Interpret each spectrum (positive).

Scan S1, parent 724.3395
s above 50% of base peak at m/z 83.049 [C5H7O+]	127.075 [C7H11O2+]	155.070 [C8H11O3+].
m 10-50% at m/z 81.070 [C6H9+]	87.044 [C4H7O2+]	99.044 [C5H7O2+]	101.060 [C5H9O2+]	104.983 [C2HO5+]	109.065 [C7H9O+]	115.075 [C6H11O2+]	117.091 [C6H13O2+]	129.091 [C7H13O2+]	141.091 [C8H13O2+]	675.346.
w below 10% at m/z 85.065 [C5H9O+]	97.065 [C6H9O+]	111.080 [C7H11O+]	159.102 [C8H15O3+]	173.081 [C8H13O4+]	179.020	241.107 [C12H17O5+]	259.118 [C12H19O6+].
Result: Likely formula C32H50O17 ([M+NH4]+, ion C32H54NO17+). Class: Carboxylic acids and derivatives. This scan alone may not settle the call. tR 564 s.
Chance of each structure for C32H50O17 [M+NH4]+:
- CC(O)CC(=O)OC(C)CC(=O)OC(C)CC(=O)OC(C)CC(=O)OC(C)CC(=O)OC(C)CC(=O)OC(C)CC(=O)OC(C)CC(=O)O (in silico) 19%
- none of these 81%

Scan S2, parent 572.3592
s above 50% of base peak at m/z 572.358 [C33H50NO7+ (precursor)].
m 10-50% at m/z 89.060	102.091 [C5H12NO+]	159.138 [C9H19O2+]	173.096 [C12H13O+].
w below 10% at m/z 81.070 [C6H9+]	83.049 [C5H7O+]	84.081 [C5H10N+]	87.044 [C4H7O2+]	97.065 [C6H9O+]	101.060 [C5H9O2+]	101.096 [C6H13O+]	103.075 [C5H11O2+]	109.101 [C8H13+]	115.075 [C6H11O2+]	117.091 [C6H13O2+]	133.086	135.080 [C9H11O+]	161.096 [C11H13O+]	173.117 [C9H17O3+]	191.106 [C12H15O2+]	386.230 [C20H34O7+•].
Result: Tentative composition C33H50NO7+. tR 588 s.

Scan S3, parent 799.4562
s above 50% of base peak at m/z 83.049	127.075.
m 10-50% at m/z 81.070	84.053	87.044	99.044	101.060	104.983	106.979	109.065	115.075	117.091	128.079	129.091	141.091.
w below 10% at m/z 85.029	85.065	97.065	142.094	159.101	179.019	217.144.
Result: By mass alone: 159.101 C8H15O3+, 141.091 C8H13O2+, 129.091 C7H13O2+, 127.075 C7H11O2+, 117.091 C6H13O2+, 115.075 C6H11O2+, 109.065 C7H9O+, 101.060 C5H9O2+, 99.044 C5H7O2+, 97.065 C6H9O+, 87.044 C4H7O2+, 85.065 C5H9O+, 85.029 C4H5O2+, 83.049 C5H7O+, 81.070 C6H9+. tR 550 s.

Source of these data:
Source given for the study: environmental samples
Mass spectrometer: Q Exactive
Preparation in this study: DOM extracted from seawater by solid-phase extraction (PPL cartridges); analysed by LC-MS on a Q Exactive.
Setting: coral reef
Method: Q Exactive LC-MS
Material: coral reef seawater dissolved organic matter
Extract: solid-phase extraction (PPL)
Data set: DOM - Curacao Coral Reef
MassIVE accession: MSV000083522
